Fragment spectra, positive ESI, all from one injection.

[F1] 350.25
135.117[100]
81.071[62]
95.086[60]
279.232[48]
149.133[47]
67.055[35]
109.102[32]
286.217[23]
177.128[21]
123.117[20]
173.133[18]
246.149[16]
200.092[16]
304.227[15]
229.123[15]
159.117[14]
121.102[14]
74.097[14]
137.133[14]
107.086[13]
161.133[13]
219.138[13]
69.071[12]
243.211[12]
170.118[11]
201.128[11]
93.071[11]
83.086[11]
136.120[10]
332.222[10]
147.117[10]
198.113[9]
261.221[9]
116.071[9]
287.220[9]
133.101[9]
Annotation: Small ions: 161.133 C12H17+, 159.117 C12H15+, 149.133 C11H17+, 147.117 C11H15+, 137.133 C10H17+, 133.101 C10H13+, 123.117 C9H15+, 121.102 C9H13+, 116.071 C5H10NO2+, 109.102 C8H13+, 107.086 C8H11+, 95.086 C7H11+, 93.071 C7H9+, 83.086 C6H11+, 81.071 C6H9+, 74.097 C4H12N+, 69.071 C5H9+, 67.055 C5H7+. Formula: undetermined. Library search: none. Retention 42.6 min.

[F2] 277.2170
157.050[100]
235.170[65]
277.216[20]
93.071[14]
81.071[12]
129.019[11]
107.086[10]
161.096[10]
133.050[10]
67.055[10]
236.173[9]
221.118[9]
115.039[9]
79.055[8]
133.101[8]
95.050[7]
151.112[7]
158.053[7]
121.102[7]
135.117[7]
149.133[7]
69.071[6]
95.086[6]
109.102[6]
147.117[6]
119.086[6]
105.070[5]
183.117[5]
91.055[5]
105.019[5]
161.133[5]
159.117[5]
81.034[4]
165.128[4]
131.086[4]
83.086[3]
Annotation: Small ions: 149.133 C11H17+, 147.117 C11H15+, 133.101 C10H13+, 121.102 C9H13+, 119.086 C9H11+, 109.102 C8H13+, 107.086 C8H11+, 105.070 C8H9+, 95.086 C7H11+, 95.050 C6H7O+, 93.071 C7H9+, 91.055 C7H7+, 81.071 C6H9+, 79.055 C6H7+, 69.071 C5H9+, 67.055 C5H7+. Formula: undetermined. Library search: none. Retention 42.6 min.

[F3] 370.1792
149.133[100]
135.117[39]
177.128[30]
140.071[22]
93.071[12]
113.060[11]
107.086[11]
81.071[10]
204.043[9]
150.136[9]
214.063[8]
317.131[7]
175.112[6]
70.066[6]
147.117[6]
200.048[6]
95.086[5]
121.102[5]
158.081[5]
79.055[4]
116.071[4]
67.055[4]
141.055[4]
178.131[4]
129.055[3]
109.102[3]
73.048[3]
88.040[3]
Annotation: Small ions: 149.133 C11H17+, 147.117 C11H15+, 113.060 C6H9O2+, 107.086 C8H11+, 95.086 C7H11+, 93.071 C7H9+, 81.071 C6H9+, 70.066 C4H8N+. Formula: undetermined. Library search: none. Retention 42.6 min.

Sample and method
Organism: Aspergillus aculeatus
Mass spectrometer: Q Exactive
Project: FAC-MS A terreus
